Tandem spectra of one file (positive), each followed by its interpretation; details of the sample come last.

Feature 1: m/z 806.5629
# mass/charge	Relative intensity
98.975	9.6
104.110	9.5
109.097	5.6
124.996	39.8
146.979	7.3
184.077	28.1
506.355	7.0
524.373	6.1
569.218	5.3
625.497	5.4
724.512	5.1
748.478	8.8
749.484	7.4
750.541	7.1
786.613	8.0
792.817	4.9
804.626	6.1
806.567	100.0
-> Composition C46H81NO8P+; not identified further. It comes off at 672 s.

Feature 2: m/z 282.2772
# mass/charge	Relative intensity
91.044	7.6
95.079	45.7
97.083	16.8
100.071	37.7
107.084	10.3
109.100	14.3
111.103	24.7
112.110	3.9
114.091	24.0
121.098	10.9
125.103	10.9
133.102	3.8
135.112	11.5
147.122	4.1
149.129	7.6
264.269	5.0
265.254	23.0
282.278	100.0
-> Composition C18H36NO+; not identified further. A better scan would help confirm this. It comes off at 667 s.

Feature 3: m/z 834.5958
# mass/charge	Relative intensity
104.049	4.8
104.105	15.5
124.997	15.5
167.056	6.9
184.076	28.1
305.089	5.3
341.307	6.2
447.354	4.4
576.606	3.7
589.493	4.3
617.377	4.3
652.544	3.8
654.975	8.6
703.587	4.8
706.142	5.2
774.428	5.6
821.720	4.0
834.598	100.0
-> Ion C48H85NO8P+, likely [M+H]+ of C48H84NO8P; structure open. It comes off at 672 s.

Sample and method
Source: Homo sapiens
Mass spectrometer: micrOTOF-Q II
Study design: Metabolomics and lipidomics of cells infected with SARS-CoV-2 to find biomarkers of the inflammatory condition.
Method: HPLC-MS, micrOTOF-Q II
Title: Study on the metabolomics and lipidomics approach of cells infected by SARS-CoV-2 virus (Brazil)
